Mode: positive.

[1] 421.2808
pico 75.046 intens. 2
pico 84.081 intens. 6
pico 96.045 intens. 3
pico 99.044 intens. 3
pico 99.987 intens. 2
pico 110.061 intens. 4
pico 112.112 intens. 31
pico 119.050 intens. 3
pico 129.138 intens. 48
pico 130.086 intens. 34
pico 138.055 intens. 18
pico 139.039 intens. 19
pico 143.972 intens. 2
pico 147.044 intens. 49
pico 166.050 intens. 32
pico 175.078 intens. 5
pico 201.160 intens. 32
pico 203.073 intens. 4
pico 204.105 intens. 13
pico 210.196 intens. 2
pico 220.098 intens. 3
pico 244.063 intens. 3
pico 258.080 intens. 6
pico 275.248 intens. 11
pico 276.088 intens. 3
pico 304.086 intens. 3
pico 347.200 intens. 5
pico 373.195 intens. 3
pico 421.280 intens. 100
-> Ion C22H37N4O4+, likely [M+H]+ of C22H36N4O4; structure open. (p = 0.85). RT 1.5 min.
Peak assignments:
- 421.280 C22H37N4O4+ (precursor)
- 275.248 C18H31N2+ (C4H6N2O4 lost)
- 210.196 C12H24N3+
- 201.160 C10H21N2O2+
- 166.050 C8H8NO3+
- 147.044 C9H7O2+
- 139.039 C7H7O3+
- 138.055 C7H8NO2+
- 130.086 C6H12NO2+
- 129.138 C7H17N2+
- 119.050 C8H7O+
- 112.112 C7H14N+
- 99.044 C5H7O2+
- 96.045 C5H6NO+
- 84.081 C5H10N+

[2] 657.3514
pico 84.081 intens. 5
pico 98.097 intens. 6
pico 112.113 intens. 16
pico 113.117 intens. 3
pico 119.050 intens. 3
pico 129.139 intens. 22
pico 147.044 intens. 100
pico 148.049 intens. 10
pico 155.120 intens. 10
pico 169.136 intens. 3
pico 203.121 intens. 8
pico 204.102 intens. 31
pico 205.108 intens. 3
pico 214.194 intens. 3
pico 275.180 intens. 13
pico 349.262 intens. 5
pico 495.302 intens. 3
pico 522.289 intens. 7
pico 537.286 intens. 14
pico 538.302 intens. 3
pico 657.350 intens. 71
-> Ion formula probably C34H49N4O9+. (p = 0.74). RT 1.5 min.
Ranked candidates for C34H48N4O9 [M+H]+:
- O=C1CC(c2ccc(O)cc2)NCCCNCCCCN(C(=O)C=Cc2ccc(OC3OC(CO)C(O)C(O)C3O)cc2)CCCN1 (in silico) (0.11)
- O=C1CC(c2ccc(OC3OC(CO)C(O)C(O)C3O)cc2)NCCCNCCCCN(C(=O)C=Cc2ccc(O)cc2)CCCN1 (in silico) (0.03)
- something else (0.86)
Peak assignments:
- 657.350 C34H49N4O9+ (precursor)
- 275.180 C21H23+
- 204.102 C12H14NO2+
- 147.044 C9H7O2+
- 129.139 C7H17N2+
- 98.097 C6H12N+
- 84.081 C5H10N+

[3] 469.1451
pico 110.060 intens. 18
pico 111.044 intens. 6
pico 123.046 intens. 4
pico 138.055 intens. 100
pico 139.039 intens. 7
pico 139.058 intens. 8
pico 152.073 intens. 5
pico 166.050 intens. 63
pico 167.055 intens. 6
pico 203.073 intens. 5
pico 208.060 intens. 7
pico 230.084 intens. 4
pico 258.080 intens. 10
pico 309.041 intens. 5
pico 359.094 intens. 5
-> Reads as metal adduct ion. (p = 0.52). RT 1.5 min.

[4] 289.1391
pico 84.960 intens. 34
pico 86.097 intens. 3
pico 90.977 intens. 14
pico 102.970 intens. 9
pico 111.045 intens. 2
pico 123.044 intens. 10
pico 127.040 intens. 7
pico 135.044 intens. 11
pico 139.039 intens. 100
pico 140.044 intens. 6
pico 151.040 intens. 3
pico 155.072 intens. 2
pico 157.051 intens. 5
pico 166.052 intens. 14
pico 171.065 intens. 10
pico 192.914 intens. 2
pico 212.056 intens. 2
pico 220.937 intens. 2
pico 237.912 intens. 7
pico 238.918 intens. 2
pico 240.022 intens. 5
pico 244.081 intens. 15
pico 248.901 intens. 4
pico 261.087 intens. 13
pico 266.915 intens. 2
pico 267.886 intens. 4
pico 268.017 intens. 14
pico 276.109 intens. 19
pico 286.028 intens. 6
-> Ion formula probably C12H21N2O6+. (p = 0.53). RT 1.5 min.
Peak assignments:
- 244.081 C10H14NO6+ (C2H7N lost)
- 171.065 C8H11O4+ (C4H10N2O2 lost)
- 139.039 C7H7O3+ (C5H14N2O3 lost)
- 135.044 C8H7O2+ (C4H14N2O4 lost)
- 123.044 C7H7O2+ (C5H14N2O4 lost)

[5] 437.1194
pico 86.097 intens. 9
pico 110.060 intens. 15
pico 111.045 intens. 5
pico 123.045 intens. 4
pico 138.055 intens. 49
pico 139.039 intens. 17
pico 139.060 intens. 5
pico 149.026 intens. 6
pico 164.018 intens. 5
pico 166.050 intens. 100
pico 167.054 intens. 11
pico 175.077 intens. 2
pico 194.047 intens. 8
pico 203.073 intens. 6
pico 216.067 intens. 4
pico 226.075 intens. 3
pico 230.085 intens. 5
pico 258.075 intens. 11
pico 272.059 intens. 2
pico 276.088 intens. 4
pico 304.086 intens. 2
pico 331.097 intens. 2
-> By mass alone: 139.039 C7H7O3+, 138.055 C7H8NO2+, 110.060 C6H8NO+, 86.097 C5H12N+. RT 1.6 min.

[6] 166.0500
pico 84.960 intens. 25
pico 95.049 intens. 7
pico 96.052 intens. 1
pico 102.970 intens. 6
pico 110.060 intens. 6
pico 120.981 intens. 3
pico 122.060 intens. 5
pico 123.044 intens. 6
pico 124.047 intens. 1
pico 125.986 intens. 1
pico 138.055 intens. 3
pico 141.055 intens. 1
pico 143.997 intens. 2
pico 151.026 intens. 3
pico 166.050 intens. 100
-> Ion formula C8H8NO3+; adduct and structure open. Possibly formed in the source. RT 1.6 min.

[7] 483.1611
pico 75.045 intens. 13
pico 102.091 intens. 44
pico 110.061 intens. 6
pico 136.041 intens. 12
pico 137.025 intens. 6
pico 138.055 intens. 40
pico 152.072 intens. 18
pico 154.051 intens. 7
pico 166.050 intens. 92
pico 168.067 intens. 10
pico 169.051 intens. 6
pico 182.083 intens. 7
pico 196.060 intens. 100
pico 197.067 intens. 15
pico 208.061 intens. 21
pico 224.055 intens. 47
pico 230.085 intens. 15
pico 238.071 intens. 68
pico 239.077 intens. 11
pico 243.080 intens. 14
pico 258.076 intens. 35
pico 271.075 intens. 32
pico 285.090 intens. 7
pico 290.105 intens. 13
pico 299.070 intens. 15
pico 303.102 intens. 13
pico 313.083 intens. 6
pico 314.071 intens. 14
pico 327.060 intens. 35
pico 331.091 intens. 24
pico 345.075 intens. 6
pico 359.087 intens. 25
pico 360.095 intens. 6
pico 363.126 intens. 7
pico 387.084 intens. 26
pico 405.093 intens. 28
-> By mass alone: 169.051 C9H5N4+, 138.055 C7H8NO2+, 102.091 C5H12NO+. RT 1.6 min.

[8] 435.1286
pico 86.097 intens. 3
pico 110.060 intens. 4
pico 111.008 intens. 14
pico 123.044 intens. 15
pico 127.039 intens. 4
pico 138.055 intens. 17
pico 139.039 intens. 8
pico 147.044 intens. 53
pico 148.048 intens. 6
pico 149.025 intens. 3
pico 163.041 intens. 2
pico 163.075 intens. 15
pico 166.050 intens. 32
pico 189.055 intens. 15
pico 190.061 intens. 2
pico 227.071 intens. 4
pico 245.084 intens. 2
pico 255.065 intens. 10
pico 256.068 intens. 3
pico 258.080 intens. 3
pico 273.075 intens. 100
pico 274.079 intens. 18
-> Ion C21H23O10+, likely [M+H]+ of C21H22O10; structure open. (p = 0.87). RT 1.6 min.
Peak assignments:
- 273.075 C15H13O5+ (C6H10O5 lost)
- 255.065 C15H11O4+ (C6H12O6 lost)
- 189.055 C11H9O3+
- 163.075 C10H11O2+
- 147.044 C9H7O2+
- 139.039 C7H7O3+
- 127.039 C6H7O3+
- 123.044 C7H7O2+
- 111.008 C5H3O3+

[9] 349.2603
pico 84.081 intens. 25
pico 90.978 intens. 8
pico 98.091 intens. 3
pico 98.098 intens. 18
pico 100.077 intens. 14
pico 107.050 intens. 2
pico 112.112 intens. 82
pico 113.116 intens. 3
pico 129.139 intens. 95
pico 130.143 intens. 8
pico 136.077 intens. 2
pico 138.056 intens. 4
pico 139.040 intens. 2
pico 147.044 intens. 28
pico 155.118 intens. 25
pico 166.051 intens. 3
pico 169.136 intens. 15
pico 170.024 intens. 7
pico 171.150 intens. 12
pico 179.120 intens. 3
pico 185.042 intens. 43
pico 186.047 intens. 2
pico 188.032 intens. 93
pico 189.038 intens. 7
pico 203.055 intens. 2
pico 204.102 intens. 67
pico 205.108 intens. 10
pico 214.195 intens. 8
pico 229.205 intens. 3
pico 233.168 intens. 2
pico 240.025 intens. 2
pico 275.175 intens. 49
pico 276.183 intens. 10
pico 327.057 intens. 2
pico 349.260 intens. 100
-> By mass alone: 171.150 C9H19N2O+, 155.118 C8H15N2O+, 129.139 C7H17N2+, 112.112 C7H14N+, 84.081 C5H10N+. Possible markers: 84.081 (lysine or pipecolate immonium). RT 1.6 min.

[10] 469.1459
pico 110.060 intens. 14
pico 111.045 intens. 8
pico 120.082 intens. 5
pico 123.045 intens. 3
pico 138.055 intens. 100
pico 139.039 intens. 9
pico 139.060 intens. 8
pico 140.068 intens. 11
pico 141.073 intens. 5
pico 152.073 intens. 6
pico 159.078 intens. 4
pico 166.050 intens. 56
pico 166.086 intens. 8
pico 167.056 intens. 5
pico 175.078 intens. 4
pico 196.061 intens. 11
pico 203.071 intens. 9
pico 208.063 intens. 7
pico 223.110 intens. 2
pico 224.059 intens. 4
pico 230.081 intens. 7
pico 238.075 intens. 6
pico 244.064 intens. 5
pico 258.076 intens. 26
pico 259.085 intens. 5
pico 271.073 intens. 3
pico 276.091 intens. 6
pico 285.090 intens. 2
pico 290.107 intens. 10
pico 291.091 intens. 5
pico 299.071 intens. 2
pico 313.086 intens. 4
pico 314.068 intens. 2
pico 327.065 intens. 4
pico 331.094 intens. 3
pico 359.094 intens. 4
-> By mass alone: 139.039 C7H7O3+, 138.055 C7H8NO2+, 110.060 C6H8NO+. RT 1.6 min.

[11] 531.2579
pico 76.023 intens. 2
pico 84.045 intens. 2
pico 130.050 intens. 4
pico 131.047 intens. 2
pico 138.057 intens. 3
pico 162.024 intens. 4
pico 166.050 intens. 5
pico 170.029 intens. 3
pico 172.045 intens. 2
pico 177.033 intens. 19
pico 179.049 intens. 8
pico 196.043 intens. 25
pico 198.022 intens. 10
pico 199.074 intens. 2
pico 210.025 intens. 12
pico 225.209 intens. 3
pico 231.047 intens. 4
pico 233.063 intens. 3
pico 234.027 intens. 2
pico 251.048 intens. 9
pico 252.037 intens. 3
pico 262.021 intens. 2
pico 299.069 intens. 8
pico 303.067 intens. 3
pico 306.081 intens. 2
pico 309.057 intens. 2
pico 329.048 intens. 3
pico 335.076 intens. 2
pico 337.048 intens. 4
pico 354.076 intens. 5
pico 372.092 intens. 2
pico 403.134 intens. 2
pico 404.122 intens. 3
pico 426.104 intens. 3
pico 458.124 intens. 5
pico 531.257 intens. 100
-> Ion formula C28H36N4NaO5+; adduct and structure open. This ion alone may not settle the call. RT 1.7 min.

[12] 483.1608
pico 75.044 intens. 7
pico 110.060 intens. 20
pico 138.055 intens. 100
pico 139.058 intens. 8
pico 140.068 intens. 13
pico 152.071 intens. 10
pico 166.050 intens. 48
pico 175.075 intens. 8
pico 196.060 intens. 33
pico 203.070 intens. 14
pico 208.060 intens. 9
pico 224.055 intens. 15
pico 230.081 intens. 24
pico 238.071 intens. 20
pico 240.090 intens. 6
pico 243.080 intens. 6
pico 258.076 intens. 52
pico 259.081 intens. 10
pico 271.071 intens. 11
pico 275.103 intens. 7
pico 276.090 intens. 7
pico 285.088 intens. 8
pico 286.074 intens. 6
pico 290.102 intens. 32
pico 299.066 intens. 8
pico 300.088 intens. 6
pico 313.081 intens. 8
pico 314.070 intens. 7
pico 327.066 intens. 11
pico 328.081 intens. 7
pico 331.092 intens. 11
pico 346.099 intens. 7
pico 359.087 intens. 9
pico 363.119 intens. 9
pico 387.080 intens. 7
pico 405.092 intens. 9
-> Ion formula probably C21H27N2O11+. (p = 0.62). RT 1.7 min.
Peak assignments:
- 405.092 C18H17N2O9+ (C3H10O2 lost)
- 363.119 C17H19N2O7+ (C4H8O4 lost)
- 331.092 C16H15N2O6+ (C5H12O5 lost)
- 327.066 C9H15N2O11+ (C12H12 lost)
- 300.088 C16H14NO5+ (C5H13NO6 lost)
- 290.102 C15H16NO5+ (C6H11NO6 lost)
- 285.088 C15H13N2O4+ (C6H14O7 lost)
- 275.103 C14H15N2O4+
- 271.071 C14H11N2O4+
- 258.076 C14H12NO4+
- 243.080 C18H11O+
- 238.071 C11H12NO5+
- 230.081 C13H12NO3+
- 224.055 C10H10NO5+
- 208.060 C10H10NO4+
- 203.070 C12H11O3+
- 196.060 C9H10NO4+
- 175.075 C11H11O2+
- 166.050 C8H8NO3+
- 152.071 C8H10NO2+
- 138.055 C7H8NO2+
- 110.060 C6H8NO+
- 75.044 C3H7O2+

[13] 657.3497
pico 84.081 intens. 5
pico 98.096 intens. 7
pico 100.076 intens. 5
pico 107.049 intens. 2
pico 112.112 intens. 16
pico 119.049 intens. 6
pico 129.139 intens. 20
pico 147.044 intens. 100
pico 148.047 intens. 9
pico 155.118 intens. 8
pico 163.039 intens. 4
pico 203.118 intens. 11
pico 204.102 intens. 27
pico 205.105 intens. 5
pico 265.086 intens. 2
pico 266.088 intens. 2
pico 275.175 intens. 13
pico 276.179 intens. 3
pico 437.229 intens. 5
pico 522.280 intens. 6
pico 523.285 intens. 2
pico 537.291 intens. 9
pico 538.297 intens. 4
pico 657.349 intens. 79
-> Ion formula probably C34H49N4O9+. (p = 0.74). RT 1.7 min.
Ranked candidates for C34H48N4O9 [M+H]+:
- O=C1CC(c2ccc(O)cc2)NCCCNCCCCN(C(=O)C=Cc2ccc(OC3OC(CO)C(O)C(O)C3O)cc2)CCCN1 (in silico) (0.11)
- O=C1CC(c2ccc(OC3OC(CO)C(O)C(O)C3O)cc2)NCCCNCCCCN(C(=O)C=Cc2ccc(O)cc2)CCCN1 (in silico) (0.03)
- something else (0.86)
Peak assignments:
- 657.349 C34H49N4O9+ (precursor)
- 537.291 C26H41N4O8+ (C8H8O lost)
- 522.280 C26H40N3O8+ (C8H9NO lost)
- 437.229 C22H33N2O7+
- 275.175 C16H23N2O2+
- 204.102 C12H14NO2+
- 203.118 C12H15N2O+
- 155.118 C8H15N2O+
- 147.044 C9H7O2+
- 129.139 C7H17N2+
- 119.049 C8H7O+
- 112.112 C7H14N+
- 100.076 C5H10NO+
- 98.096 C6H12N+
- 84.081 C5H10N+

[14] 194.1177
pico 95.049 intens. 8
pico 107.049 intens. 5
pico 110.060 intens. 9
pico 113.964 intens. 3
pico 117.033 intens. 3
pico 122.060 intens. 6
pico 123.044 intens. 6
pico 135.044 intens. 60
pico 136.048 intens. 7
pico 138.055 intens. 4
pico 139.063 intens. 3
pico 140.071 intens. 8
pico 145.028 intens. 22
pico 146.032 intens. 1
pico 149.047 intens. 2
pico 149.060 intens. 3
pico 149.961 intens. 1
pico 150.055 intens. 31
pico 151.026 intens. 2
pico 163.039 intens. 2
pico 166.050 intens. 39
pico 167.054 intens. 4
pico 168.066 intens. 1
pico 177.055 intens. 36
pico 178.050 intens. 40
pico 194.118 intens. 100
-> Ion formula probably C11H16NO2+. RT 1.7 min.

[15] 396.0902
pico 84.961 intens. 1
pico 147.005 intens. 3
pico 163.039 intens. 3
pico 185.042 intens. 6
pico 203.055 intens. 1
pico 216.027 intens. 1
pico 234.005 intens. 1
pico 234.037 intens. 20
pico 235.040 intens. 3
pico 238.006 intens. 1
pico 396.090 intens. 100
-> Likely DIMBOA + O-Hex, COc1ccc2c(c1)OC(OC1OC(CO)C(O)C(O)C1O)C(=O)N2O or a close isomer (C15H19NO10, [M+Na]+). (p = 0.70). RT 1.8 min.
Ranked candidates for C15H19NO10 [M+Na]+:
- DIMBOA + O-Hex, COc1ccc2c(c1)OC(OC1OC(CO)C(O)C(O)C1O)C(=O)N2O (0.70)
- something else (0.30)
Peak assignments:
- 396.090 C15H19NNaO10+ (precursor)
- 234.037 C9H9NNaO5+ (C6H10O5 lost)
- 216.027 C9H7NNaO4+ (C6H12O6 lost)
- 185.042 C6H10NaO5+
- 163.039 C9H7O3+
- 147.005 C6H4NaO3+

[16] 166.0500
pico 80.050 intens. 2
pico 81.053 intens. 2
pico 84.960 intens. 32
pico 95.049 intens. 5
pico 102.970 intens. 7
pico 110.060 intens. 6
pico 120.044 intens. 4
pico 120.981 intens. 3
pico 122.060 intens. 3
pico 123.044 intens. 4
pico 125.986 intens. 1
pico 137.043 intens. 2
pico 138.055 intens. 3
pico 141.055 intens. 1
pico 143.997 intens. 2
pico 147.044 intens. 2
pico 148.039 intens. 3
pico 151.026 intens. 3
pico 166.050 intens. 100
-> Ion formula C8H8NO3+; adduct and structure open. Possibly formed in the source. RT 1.8 min.

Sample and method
Sample origin: Zea mays with Bacillus subtilis
Acquired on: Q-Exactive
Preparation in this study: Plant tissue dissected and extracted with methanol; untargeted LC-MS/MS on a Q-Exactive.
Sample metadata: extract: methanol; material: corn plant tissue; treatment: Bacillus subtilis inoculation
Study: Corn-Bacillus Interaction V
